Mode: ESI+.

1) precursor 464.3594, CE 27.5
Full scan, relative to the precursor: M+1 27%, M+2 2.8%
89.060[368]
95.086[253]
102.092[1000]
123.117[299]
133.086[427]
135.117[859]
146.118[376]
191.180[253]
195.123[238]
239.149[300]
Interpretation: Ion formula probably C24H50NO7+. The call may need more than this one scan. Retention 0.7 min.
Peaks: 95.086 = C7H11+; 123.117 = C9H15+; 135.117 = C10H15+; 191.180 = C14H23+; 195.123 = C8H19O5+; 239.149 = C10H23O6+

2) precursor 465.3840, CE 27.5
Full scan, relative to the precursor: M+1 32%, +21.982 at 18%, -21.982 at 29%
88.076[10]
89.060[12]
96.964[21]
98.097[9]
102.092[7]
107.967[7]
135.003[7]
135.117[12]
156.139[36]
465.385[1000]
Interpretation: By mass alone: 156.139 C9H18NO+, 135.117 C10H15+, 102.092 C5H12NO+, 98.097 C6H12N+, 89.060 C4H9O2+, 88.076 C4H10NO+. Possible markers: 89.060 (polyethylene glycol unit). Retention 0.9 min.

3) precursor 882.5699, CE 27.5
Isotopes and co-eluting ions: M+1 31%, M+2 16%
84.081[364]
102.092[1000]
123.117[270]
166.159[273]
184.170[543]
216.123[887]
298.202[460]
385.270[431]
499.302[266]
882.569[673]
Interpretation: By mass alone: 166.159 C11H20N+, 123.117 C9H15+, 102.092 C5H12NO+, 84.081 C5H10N+. Possible markers: 84.081 (lysine or pipecolate immonium). Retention 0.9 min.

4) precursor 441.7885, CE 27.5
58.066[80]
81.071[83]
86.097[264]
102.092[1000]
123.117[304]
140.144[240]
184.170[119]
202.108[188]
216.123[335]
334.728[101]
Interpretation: Likely multiply charged ion. Another ion of the same compound would help confirm this. The spectrum may be mixed. Retention 0.9 min.

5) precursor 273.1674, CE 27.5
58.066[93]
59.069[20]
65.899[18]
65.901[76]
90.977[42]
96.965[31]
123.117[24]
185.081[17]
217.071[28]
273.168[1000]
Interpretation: The ion is C12H26NaO5+. Another ion of the same compound would help confirm this. The spectrum may be mixed. Retention 0.9 min.

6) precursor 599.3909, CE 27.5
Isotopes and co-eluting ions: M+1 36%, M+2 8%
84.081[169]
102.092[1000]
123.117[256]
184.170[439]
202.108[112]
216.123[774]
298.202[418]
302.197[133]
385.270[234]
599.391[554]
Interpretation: Tentative formulas, best first: C31H55N2O9+, score 0.63. Assuming C31H55N2O9+: assigned ions: 385.270 C20H37N2O5+, 302.197 C15H28NO5+, 298.202 C16H28NO4+, 216.123 C10H18NO4+, 202.108 C9H16NO4+, 184.170 C11H22NO+, 123.117 C9H15+, 102.092 C5H12NO+, 84.081 C5H10N+. Retention 0.8 min.

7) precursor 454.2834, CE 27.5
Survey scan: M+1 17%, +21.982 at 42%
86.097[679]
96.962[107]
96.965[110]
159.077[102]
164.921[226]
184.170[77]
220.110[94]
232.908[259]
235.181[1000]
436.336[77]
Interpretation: By mass alone: 159.077 C6H11N2O3+, 86.097 C5H12N+. Possible markers: 86.097 (leucine or isoleucine immonium). Retention 0.9 min.

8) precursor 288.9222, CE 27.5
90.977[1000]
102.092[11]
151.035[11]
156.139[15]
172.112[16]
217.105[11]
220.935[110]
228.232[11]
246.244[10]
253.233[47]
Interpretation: Likely inorganic or metal-containing ion. Retention 0.9 min.

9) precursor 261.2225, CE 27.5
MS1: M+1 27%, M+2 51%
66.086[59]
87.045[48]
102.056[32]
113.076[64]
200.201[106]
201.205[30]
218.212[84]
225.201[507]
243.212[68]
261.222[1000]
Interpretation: Losses from the precursor: H2O to 243.212, 2 H2O to 225.201. Retention 0.9 min.

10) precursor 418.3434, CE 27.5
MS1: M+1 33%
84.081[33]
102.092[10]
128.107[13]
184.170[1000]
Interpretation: Ion formula probably C25H44N3O2+. Retention 0.8 min.
Peaks: 184.170 = C11H22NO+

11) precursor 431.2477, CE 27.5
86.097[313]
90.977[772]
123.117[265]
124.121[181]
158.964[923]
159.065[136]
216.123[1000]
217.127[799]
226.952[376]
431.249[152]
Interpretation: The ion is C21H36NO8+. What was isolated is the M+1 isotope of that ion. The spectrum may be mixed. Retention 0.9 min.

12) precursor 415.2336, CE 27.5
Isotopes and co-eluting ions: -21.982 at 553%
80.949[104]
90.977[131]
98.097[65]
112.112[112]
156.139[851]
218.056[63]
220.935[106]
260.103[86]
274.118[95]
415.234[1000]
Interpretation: By mass alone: 156.139 C9H18NO+, 112.112 C7H14N+, 98.097 C6H12N+. Retention 0.9 min.

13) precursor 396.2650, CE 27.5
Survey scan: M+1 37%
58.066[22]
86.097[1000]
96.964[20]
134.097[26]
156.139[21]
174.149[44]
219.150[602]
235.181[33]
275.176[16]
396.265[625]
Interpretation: [M]+ of C24H34N3O2; best candidate, uncertain: bis[2-(2,6-dimethylanilino)-2-oxoethyl]-diethylazanium, CC[N+](CC)(CC(=O)Nc1c(C)cccc1C)CC(=O)Nc1c(C)cccc1C. Retention 0.9 min.
Peaks: 86.097 = C5H12N+; 174.149 = C9H20NO2+; 219.150 = C13H19N2O+; 396.265 = C24H34N3O2+ precursor
Structure candidates for C24H34N3O2 [M]+, most likely first: 0.61 bis[2-(2,6-dimethylanilino)-2-oxoethyl]-diethylazanium, CC[N+](CC)(CC(=O)Nc1c(C)cccc1C)CC(=O)Nc1c(C)cccc1C; 0.39 something else

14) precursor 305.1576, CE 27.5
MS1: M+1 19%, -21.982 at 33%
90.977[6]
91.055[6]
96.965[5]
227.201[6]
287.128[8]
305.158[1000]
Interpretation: The ion is C12H26NaO7+. This scan alone may not settle the call. Retention 0.8 min.

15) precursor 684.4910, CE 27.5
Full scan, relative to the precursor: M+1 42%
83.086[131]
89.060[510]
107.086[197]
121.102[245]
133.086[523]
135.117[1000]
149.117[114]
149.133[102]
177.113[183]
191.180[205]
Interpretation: Ion formula probably C34H70NO12+. Retention 0.8 min.
Peaks: 83.086 = C6H11+; 89.060 = C4H9O2+; 107.086 = C8H11+; 121.102 = C9H13+; 133.086 = C6H13O3+; 135.117 = C10H15+; 149.117 = C7H17O3+; 149.133 = C11H17+; 177.113 = C8H17O4+; 191.180 = C14H23+
Structure candidates for C34H66O12 [M+NH4]+, most likely first: 0.35 CC(C)CC(C)(C#CC(C)(CC(C)C)OCCOCCOCCOCCOCCO)OCCOCCOCCOCCOCCO; 0.65 something else

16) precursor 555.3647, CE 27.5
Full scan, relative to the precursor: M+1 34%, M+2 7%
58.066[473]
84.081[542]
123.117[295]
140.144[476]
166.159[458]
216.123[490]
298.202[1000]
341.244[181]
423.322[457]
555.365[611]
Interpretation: Ion C29H51N2O8+, likely [M+H]+ of C29H50N2O8; structure open. Retention 0.8 min.
Peaks: 58.066 = C3H8N+; 84.081 = C5H10N+; 123.117 = C9H15+; 140.144 = C9H18N+; 166.159 = C11H20N+; 216.123 = C10H18NO4+; 298.202 = C16H28NO4+; 341.244 = C18H33N2O4+; 423.322 = C24H43N2O4+; 555.365 = C29H51N2O8+ precursor

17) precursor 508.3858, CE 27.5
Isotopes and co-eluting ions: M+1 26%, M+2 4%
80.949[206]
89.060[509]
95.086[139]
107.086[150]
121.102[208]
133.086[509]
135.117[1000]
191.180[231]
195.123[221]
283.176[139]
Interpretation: Ion C26H54NO8+, likely [M+NH4]+ of C26H50O8; structure open. Retention 0.7 min.
Peaks: 89.060 = C4H9O2+; 95.086 = C7H11+; 107.086 = C8H11+; 121.102 = C9H13+; 133.086 = C6H13O3+; 135.117 = C10H15+; 191.180 = C14H23+; 195.123 = C8H19O5+; 283.176 = C12H27O7+

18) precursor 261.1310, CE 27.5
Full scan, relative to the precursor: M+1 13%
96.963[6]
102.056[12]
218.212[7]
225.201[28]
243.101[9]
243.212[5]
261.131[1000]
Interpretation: Ion formula probably C10H22NaO6+. This scan alone may not settle the call. Retention 0.8 min.

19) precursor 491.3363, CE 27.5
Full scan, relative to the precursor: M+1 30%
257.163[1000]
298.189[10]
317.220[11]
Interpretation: Ion formula probably C28H44N4NaO2+. Retention 0.8 min.
Peaks: 257.163 = C14H22N2NaO+

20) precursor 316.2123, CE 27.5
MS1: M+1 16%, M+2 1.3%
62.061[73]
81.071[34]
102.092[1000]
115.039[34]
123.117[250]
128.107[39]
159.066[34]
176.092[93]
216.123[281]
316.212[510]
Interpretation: [M+H]+ of C16H29NO5; best candidate, uncertain: COC(=O)CCC(=O)OCCN1C(C)(C)CC(O)CC1(C)C. Retention 0.9 min.
Peaks: 62.061 = C2H8NO+; 102.092 = C5H12NO+; 123.117 = C9H15+; 176.092 = C7H14NO4+; 216.123 = C10H18NO4+; 316.212 = C16H30NO5+ precursor
Structure candidates for C16H29NO5 [M+H]+, most likely first: 0.61 COC(=O)CCC(=O)OCCN1C(C)(C)CC(O)CC1(C)C; 0.07 C=C(CC(=O)OC)OOCCN1C(C)(C)CC(O)CC1(C)C; 0.05 COC(=O)CCC(=O)OCCN1C(C)(C)CCC(O)C1(C)C; 0.27 something else

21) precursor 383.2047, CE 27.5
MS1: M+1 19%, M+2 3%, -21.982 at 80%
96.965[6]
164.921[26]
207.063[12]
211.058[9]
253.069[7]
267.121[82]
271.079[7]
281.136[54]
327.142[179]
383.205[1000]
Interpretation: Likely Tributyl citrate, CCCCOC(=O)CC(O)(CC(=O)OCCCC)C(=O)OCCCC (C18H32O7, [M+Na]+). Likely class: Carboxylic acids and derivatives. Retention 0.7 min.
Peaks: 207.063 = C9H12NaO4+; 211.058 = C8H12NaO5+; 267.121 = C12H20NaO5+; 281.136 = C13H22NaO5+; 327.142 = C14H24NaO7+ loss of C4H8; 383.205 = C18H32NaO7+ precursor
Structure candidates for C18H32O7 [M+Na]+, most likely first: 0.88 Tributyl citrate, CCCCOC(=O)CC(O)(CC(=O)OCCCC)C(=O)OCCCC; 0.06 tris(2-methylpropyl) 2-hydroxypropane-1,2,3-tricarboxylate, CC(C)COC(=O)CC(O)(CC(=O)OCC(C)C)C(=O)OCC(C)C; 0.06 something else

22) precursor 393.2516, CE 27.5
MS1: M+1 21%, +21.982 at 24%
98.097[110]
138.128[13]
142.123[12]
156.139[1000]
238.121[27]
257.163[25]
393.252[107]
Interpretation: Tentative formulas, best first: C18H38N2O5P+, score 0.10. By mass alone: 156.139 C9H18NO+, 98.097 C6H12N+. Retention 0.8 min.

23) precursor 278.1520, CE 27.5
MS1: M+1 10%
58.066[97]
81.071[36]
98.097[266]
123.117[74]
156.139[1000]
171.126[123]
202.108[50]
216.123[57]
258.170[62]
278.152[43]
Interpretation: Tentative formulas, best first: C12H25NO4P+, score 0.88. Assuming C12H25NO4P+: fragment formulas: 156.139 C9H18NO+, 123.117 C9H15+, 98.097 C6H12N+, 58.066 C3H8N+. Retention 0.9 min.

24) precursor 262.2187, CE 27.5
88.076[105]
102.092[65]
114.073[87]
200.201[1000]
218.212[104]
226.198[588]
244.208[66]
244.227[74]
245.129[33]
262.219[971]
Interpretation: Losses from the precursor: 2 H2O to 226.198. By mass alone: 102.092 C5H12NO+, 88.076 C4H10NO+. The spectrum may be mixed. Retention 0.9 min.

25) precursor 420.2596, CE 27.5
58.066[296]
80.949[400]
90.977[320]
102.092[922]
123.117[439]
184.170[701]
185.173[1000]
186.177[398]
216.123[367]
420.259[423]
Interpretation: By mass alone: 123.117 C9H15+, 102.092 C5H12NO+. The spectrum may be mixed. Retention 0.8 min.

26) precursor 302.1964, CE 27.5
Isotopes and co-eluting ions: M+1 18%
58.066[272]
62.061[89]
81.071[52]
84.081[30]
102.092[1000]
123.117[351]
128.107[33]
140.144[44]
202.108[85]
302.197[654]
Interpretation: [M+H]+ of C15H27NO5; best candidate, uncertain: CC1(C)CC(OC(=O)CCC(=O)O)CC(C)(C)N1CCO. Retention 0.8 min.
Peaks: 58.066 = C3H8N+; 62.061 = C2H8NO+; 81.071 = C6H9+; 102.092 = C5H12NO+; 123.117 = C9H15+; 140.144 = C9H18N+; 202.108 = C9H16NO4+; 302.197 = C15H28NO5+ precursor
Structure candidates for C15H27NO5 [M+H]+, most likely first: 0.62 CC1(C)CC(OC(=O)CCC(=O)O)CC(C)(C)N1CCO; 0.05 CC1(C)CC(O)CC(C)(C)N1CCOC(=O)CCC(=O)O; 0.04 CCON1C(C)(C)CC(OC(=O)CCC(=O)O)CC1(C)C; 0.03 CC(O)N1C(C)(C)CC(OC(=O)CCC(=O)O)CC1(C)C; 0.26 something else

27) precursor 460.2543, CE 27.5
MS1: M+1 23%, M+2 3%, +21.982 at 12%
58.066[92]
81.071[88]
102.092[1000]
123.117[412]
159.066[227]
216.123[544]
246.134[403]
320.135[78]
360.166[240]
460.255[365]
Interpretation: Tentative formulas, best first: C22H38NO9+, score 0.51. Assuming C22H38NO9+: main product ions: 360.166 C16H26NO8+, 320.135 C13H22NO8+, 246.134 C11H20NO5+, 216.123 C10H18NO4+, 159.066 C7H11O4+, 123.117 C9H15+, 81.071 C6H9+. Retention 0.8 min.

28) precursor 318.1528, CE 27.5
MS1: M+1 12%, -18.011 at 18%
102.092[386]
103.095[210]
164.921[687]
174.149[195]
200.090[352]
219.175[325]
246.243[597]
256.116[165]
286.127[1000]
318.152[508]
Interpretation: Losses from the precursor: CH4O to 286.127. By mass alone: 174.149 C9H20NO2+, 102.092 C5H12NO+. Retention 0.9 min.

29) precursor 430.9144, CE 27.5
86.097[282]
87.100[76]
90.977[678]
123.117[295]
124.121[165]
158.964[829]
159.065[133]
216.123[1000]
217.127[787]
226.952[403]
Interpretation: Likely multiply charged ion. Another ion of the same compound would help confirm this. Retention 0.9 min.

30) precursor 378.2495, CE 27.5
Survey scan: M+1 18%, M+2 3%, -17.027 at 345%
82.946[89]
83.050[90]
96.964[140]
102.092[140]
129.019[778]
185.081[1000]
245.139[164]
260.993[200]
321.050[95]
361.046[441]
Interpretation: Likely Tributyl citrate, CCCCOC(=O)CC(O)(CC(=O)OCCCC)C(=O)OCCCC (C18H32O7, [M+NH4]+). Likely class: Carboxylic acids and derivatives. Retention 0.7 min.
Peaks: 83.050 = C5H7O+; 129.019 = C5H5O4+; 185.081 = C9H13O4+; 245.139 = C12H21O5+ (piece *C(O)(CC(=O)OCCCC)C(=O)OCCCC)
Structure candidates for C18H32O7 [M+NH4]+, most likely first: 0.72 Tributyl citrate, CCCCOC(=O)CC(O)(CC(=O)OCCCC)C(=O)OCCCC; 0.08 dibutyl 2-(1-butylperoxyethenyl)-2-hydroxybutanedioate, C=C(OOCCCC)C(O)(CC(=O)OCCCC)C(=O)OCCCC; 0.05 tris(2-methylpropyl) 2-hydroxypropane-1,2,3-tricarboxylate, CC(C)COC(=O)CC(O)(CC(=O)OCC(C)C)C(=O)OCC(C)C; 0.03 CCCCOC(=O)CC(O)(CC(=O)OCC(C)C)C(=O)OCC(C)C; 0.12 something else

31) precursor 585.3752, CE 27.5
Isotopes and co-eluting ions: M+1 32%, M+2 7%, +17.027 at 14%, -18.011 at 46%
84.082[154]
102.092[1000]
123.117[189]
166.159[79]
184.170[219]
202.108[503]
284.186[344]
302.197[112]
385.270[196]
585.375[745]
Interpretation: Ion formula probably C30H53N2O9+. Retention 0.8 min.
Peaks: 84.082 = C5H10N+; 102.092 = C5H12NO+; 123.117 = C9H15+; 166.159 = C11H20N+; 184.170 = C11H22NO+; 202.108 = C9H16NO4+; 284.186 = C15H26NO4+; 302.197 = C15H28NO5+; 385.270 = C20H37N2O5+; 585.375 = C30H53N2O9+ precursor
Structure candidates for C30H52N2O9 [M+H]+, most likely first: 0.10 CC1(C)CC(OC(=O)CCC(=O)OC2CC(C)(C)N(CCOC(=O)CCC(=O)O)C(C)(C)C2)CC(C)(C)N1CCO (in silico); 0.90 something else

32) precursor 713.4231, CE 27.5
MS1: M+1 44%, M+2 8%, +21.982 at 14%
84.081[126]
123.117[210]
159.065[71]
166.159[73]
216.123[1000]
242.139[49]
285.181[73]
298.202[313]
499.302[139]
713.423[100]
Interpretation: Ion formula probably C36H61N2O12+. Retention 0.9 min.
Peaks: 84.081 = C5H10N+; 123.117 = C9H15+; 159.065 = C7H11O4+; 166.159 = C11H20N+; 216.123 = C10H18NO4+; 242.139 = C12H20NO4+; 285.181 = C14H25N2O4+; 298.202 = C16H28NO4+; 499.302 = C25H43N2O8+; 713.423 = C36H61N2O12+ precursor

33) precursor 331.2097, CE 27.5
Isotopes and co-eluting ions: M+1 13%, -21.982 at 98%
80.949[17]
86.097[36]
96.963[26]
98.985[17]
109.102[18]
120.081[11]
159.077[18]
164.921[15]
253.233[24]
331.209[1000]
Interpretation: By mass alone: 120.081 C8H10N+, 109.102 C8H13+, 86.097 C5H12N+. Possible markers: 120.081 (phenylalanine immonium), 86.097 (leucine or isoleucine immonium). Retention 0.9 min.

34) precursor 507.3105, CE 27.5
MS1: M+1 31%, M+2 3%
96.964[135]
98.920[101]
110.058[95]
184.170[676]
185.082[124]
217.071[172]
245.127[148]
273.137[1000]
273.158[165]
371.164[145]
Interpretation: Ion formula probably C28H44KN4O2+. Another ion of the same compound would help confirm this. Retention 0.8 min.
Peaks: 184.170 = C11H22NO+; 273.137 = C14H22KN2O+

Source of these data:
Organism or sample type: Homo sapiens
Acquired on: Thermo Q Exactive Orbitrap
Extract: acetonitrile phase (polar lipids)
Material: adipose tissue
Clinical group: healthy
Sample: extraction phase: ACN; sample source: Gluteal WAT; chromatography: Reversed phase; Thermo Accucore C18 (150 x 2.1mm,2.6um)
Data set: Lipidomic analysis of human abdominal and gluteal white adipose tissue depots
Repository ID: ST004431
